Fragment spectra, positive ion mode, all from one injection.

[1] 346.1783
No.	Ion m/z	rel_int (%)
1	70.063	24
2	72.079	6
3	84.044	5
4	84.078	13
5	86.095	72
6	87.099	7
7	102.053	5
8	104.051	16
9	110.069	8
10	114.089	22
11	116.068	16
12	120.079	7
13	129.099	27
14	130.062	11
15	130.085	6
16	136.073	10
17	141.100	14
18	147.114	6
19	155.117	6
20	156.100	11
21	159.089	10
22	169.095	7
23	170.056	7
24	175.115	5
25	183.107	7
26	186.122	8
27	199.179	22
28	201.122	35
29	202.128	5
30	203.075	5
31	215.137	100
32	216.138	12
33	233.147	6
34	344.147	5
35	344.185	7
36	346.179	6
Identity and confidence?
By mass alone: 86.095 C5H12N+, 84.044 C4H6NO+, 72.079 C4H10N+, 70.063 C4H8N+. No confident formula. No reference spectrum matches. Observed at 130 s.

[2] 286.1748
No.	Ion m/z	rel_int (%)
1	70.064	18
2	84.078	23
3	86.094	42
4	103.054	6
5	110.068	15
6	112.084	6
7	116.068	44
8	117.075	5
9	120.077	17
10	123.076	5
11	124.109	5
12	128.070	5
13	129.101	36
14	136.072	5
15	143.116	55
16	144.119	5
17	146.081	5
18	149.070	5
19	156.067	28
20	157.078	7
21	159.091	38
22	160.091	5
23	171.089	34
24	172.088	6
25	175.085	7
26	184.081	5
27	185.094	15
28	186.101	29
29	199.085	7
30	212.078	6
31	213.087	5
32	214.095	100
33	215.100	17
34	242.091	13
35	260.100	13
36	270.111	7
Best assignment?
C13H24N3O4+; most likely C13H23N3O4 as [M+H]+. No structure assigned. (p = 0.91). Observed at 131 s.

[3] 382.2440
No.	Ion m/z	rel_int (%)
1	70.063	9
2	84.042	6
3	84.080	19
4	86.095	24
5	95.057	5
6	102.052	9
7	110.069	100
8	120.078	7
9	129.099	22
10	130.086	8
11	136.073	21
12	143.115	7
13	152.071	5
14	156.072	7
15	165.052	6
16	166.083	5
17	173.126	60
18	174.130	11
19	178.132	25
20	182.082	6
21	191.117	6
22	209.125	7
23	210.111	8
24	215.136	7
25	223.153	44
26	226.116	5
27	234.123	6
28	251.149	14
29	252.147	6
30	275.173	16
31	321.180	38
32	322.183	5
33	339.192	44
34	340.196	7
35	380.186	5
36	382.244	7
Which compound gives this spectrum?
C18H32N5O4+; most likely C18H31N5O4 as [M+H]+. No structure assigned. Class: Polypeptides. (p = 0.97). Observed at 134 s.
Structure candidates for C18H31N5O4 [M+H]+, most likely first: CCC(C)C(NC(=O)C(NC(=O)C(N)Cc1cnc[nH]1)C(C)CC)C(=O)O 7%; CCC(C)C(NC(=O)C(N)Cc1cnc[nH]1)C(=O)NC(CC(C)C)C(=O)O 3%; not listed 90%

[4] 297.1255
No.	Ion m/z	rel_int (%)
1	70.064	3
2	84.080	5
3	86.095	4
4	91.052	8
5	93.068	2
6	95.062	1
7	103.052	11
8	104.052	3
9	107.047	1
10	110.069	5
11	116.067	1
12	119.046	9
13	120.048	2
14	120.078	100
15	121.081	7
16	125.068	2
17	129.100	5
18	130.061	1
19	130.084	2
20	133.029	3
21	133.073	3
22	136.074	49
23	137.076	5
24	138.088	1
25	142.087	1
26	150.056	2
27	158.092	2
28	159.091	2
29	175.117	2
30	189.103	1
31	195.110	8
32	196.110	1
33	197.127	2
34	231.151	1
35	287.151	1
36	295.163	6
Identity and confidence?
[M+H]+ of C14H20N2O3S; a weak lead is H-Phe-Met-OH, CSCCC(NC(=O)C(N)Cc1ccccc1)C(=O)O or something close to it. Class: Carboxylic acids and derivatives. (p = 0.68). Observed at 139 s.
Structure candidates for C14H20N2O3S [M+H]+, most likely first: H-Phe-Met-OH, CSCCC(NC(=O)C(N)Cc1ccccc1)C(=O)O 68%; not listed 32%

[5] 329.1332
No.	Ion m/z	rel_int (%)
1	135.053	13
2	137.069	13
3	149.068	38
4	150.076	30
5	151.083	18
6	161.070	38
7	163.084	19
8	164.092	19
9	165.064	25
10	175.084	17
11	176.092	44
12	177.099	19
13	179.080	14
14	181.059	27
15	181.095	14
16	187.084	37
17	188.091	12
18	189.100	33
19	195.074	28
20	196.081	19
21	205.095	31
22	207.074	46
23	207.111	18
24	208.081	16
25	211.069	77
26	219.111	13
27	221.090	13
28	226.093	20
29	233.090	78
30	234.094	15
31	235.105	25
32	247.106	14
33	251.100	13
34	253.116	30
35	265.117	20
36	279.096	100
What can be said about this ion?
Reads as calcium adduct ion (CaC10H27NO8+). (p = 0.52). Observed at 140 s.

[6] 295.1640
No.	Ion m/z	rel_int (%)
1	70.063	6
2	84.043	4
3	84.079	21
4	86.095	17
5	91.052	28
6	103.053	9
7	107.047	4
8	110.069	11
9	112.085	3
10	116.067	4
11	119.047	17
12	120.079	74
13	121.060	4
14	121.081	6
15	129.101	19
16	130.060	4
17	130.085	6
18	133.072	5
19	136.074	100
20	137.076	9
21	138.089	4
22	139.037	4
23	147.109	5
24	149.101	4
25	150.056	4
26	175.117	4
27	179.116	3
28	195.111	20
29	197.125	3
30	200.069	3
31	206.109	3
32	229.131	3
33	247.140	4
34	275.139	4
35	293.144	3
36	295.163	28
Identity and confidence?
[M+H]+ of C15H22N2O4; probably H-Tyr-Leu-OH, CC(C)CC(NC(=O)C(N)Cc1ccc(O)cc1)C(=O)O or a near isomer. Class: Carboxylic acids and derivatives. (p = 0.87). Observed at 142 s.

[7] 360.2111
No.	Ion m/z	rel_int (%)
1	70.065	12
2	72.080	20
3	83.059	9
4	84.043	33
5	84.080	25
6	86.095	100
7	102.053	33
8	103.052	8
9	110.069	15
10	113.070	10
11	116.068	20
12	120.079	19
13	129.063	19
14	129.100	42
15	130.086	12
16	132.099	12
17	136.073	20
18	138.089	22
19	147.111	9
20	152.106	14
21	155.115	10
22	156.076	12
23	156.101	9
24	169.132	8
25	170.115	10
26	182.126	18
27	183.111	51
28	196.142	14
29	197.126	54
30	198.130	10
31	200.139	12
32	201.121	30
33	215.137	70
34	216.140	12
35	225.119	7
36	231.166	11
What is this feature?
Mass differences fit C5H7NO3 to 231.166. [M+H]+ of C16H29N3O6; a weak lead is Glu-Val-Leu, CC(C)CC(NC(=O)C(NC(=O)C(N)CCC(=O)O)C(C)C)C(=O)O or something close to it. (p = 0.51). Observed at 143 s.
Structure candidates for C16H29N3O6 [M+H]+, most likely first: Glu-Val-Leu, CC(C)CC(NC(=O)C(NC(=O)C(N)CCC(=O)O)C(C)C)C(=O)O 11%; Glu-Leu-Val, CC(C)CC(NC(=O)C(N)CCC(=O)O)C(=O)NC(C(=O)O)C(C)C 9%; Glu-Val-Ile, CCC(C)C(NC(=O)C(NC(=O)C(N)CCC(=O)O)C(C)C)C(=O)O 4%; Glu-Ile-Val, CCC(C)C(NC(=O)C(N)CCC(=O)O)C(=O)NC(C(=O)O)C(C)C 4%; not listed 72%

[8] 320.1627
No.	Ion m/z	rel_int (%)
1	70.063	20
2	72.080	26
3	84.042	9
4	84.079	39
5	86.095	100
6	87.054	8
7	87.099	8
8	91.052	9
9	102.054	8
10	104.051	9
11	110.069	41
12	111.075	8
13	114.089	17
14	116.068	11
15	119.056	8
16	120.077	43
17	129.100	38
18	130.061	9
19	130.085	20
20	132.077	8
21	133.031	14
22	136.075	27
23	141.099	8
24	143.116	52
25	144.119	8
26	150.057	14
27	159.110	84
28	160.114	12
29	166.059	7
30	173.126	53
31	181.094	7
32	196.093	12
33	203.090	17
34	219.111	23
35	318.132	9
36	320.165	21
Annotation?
C13H26N3O4S+; most likely C13H25N3O4S as [M+H]+. No structure assigned. (p = 0.76). Observed at 144 s.

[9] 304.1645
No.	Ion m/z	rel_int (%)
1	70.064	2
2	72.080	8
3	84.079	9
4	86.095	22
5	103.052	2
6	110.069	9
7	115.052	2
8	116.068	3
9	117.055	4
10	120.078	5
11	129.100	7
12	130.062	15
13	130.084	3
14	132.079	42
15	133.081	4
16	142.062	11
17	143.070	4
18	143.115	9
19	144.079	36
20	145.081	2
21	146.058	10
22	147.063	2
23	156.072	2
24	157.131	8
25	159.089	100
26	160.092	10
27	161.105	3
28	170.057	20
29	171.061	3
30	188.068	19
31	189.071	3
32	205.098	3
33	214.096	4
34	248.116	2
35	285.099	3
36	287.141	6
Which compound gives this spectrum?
[M+H]+ of C16H21N3O3; probably tryptophylvaline, CC(C)C(NC(=O)C(N)Cc1c[nH]c2ccccc12)C(=O)O or a near isomer. Class: Carboxylic acids and derivatives. (p = 0.72). Observed at 146 s.
Structure candidates for C16H21N3O3 [M+H]+, most likely first: tryptophylvaline, CC(C)C(NC(=O)C(N)Cc1c[nH]c2ccccc12)C(=O)O 72%; not listed 28%

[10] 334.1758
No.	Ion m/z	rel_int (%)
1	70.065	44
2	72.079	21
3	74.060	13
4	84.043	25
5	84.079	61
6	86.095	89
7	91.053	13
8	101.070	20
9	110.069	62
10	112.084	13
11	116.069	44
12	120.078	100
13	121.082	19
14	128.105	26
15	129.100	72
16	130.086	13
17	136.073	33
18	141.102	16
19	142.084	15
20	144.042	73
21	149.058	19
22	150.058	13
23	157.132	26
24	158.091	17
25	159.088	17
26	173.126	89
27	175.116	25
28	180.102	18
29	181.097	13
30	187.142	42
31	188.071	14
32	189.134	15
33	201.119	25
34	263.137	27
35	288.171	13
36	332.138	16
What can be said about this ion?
Best ion formula, uncertain: C14H28N3O4S+. A better scan would help confirm this. (p = 0.57). Observed at 146 s.

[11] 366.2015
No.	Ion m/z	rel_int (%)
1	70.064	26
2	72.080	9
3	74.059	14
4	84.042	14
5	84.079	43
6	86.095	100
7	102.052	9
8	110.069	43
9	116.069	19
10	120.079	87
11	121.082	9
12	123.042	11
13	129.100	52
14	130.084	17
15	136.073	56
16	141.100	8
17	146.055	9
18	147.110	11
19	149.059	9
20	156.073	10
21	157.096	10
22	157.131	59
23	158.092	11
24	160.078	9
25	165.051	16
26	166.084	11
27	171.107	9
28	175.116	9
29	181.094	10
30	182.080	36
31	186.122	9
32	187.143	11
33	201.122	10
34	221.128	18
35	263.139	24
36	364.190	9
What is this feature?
[M+H]+ of C18H27N3O5; a weak lead is Ala-Leu-Tyr, CC(C)CC(NC(=O)C(C)N)C(=O)NC(Cc1ccc(O)cc1)C(=O)O or something close to it. (p = 0.51). Observed at 150 s.
Structure candidates for C18H27N3O5 [M+H]+, most likely first: Ala-Leu-Tyr, CC(C)CC(NC(=O)C(C)N)C(=O)NC(Cc1ccc(O)cc1)C(=O)O 6%; Leu-Ala-Tyr, CC(C)CC(N)C(=O)NC(C)C(=O)NC(Cc1ccc(O)cc1)C(=O)O 6%; Ile-Ala-Tyr, CCC(C)C(N)C(=O)NC(C)C(=O)NC(Cc1ccc(O)cc1)C(=O)O 5%; Ala-Ile-Tyr, CCC(C)C(NC(=O)C(C)N)C(=O)NC(Cc1ccc(O)cc1)C(=O)O 4%; not listed 79%

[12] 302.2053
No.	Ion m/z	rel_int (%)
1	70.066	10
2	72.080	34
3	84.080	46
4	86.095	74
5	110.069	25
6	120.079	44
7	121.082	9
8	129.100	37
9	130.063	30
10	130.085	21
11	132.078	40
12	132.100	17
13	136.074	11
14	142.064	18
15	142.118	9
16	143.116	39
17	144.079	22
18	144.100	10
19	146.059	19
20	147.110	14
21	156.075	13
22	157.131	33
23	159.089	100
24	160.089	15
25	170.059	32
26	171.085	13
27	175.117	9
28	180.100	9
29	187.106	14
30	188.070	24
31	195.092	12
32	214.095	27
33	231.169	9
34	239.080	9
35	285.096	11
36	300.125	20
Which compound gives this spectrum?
C14H28N3O4+; most likely C14H27N3O4 as [M+H]+. No structure assigned. A better scan would help confirm this. (p = 0.80). Observed at 151 s.
Structure candidates for C14H27N3O4 [M+H]+, most likely first: Ala-Leu-Val, CC(C)CC(NC(=O)C(C)N)C(=O)NC(C(=O)O)C(C)C 9%; Ala-Ile-Val, CCC(C)C(NC(=O)C(C)N)C(=O)NC(C(=O)O)C(C)C 8%; not listed 83%

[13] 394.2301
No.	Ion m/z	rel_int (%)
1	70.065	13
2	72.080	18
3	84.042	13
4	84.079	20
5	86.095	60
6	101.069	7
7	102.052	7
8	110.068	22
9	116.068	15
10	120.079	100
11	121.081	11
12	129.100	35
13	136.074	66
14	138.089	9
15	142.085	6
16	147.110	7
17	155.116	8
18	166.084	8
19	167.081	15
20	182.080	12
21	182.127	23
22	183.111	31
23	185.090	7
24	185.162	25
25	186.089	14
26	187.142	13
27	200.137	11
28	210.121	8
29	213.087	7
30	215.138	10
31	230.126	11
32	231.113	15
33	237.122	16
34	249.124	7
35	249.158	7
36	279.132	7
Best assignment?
Best ion formula, uncertain: C20H32N3O5+. (p = 0.67). Observed at 152 s.

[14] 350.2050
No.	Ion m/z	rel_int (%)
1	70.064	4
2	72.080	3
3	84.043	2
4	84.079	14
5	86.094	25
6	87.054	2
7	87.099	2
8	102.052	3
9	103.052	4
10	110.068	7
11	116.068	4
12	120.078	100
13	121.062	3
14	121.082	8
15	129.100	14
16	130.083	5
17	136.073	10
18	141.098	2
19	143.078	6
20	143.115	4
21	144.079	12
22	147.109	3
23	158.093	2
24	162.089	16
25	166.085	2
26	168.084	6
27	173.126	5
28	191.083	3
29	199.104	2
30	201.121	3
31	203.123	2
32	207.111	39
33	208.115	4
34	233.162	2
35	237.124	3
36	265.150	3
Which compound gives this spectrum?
[M+H]+ of C18H27N3O4; a weak lead is Leu-Ala-Phe, CC(C)CC(N)C(=O)NC(C)C(=O)NC(Cc1ccccc1)C(=O)O or something close to it. (p = 0.50). Observed at 153 s.

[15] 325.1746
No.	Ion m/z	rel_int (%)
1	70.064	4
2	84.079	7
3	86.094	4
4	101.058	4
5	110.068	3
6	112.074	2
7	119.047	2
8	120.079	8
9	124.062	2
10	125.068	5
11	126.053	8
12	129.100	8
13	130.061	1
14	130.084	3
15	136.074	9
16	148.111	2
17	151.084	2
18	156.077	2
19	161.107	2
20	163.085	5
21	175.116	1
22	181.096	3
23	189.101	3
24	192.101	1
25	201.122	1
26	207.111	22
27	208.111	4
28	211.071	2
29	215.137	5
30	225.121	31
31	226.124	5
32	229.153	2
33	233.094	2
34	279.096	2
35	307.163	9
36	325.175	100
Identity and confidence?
Mass differences fit H2O to 307.163. Best ion formula, uncertain: C16H25N2O5+. A better scan would help confirm this. (p = 0.58). Observed at 154 s.

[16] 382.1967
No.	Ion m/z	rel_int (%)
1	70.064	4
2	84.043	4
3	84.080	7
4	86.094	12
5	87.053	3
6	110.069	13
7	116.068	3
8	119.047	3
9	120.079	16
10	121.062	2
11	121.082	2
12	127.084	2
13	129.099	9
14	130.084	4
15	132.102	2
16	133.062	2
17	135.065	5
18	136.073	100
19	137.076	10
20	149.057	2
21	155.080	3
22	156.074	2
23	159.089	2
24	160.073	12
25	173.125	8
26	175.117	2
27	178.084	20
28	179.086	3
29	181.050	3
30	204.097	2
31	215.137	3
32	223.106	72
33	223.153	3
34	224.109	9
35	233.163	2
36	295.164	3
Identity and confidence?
[M+H]+ of C18H27N3O6; a weak lead is Ser-Tyr-Ile, CCC(C)C(NC(=O)C(Cc1ccc(O)cc1)NC(=O)C(N)CO)C(=O)O or something close to it. (p = 0.51). Observed at 154 s.
Structure candidates for C18H27N3O6 [M+H]+, most likely first: Ser-Tyr-Ile, CCC(C)C(NC(=O)C(Cc1ccc(O)cc1)NC(=O)C(N)CO)C(=O)O 17%; Ser-Tyr-Leu, CC(C)CC(NC(=O)C(Cc1ccc(O)cc1)NC(=O)C(N)CO)C(=O)O 13%; not listed 70%

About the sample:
Source: Homo sapiens
Acquired on: maXis
Material: homogenized human fecal material
Method: positive polarity, maXis Q-TOF
Study: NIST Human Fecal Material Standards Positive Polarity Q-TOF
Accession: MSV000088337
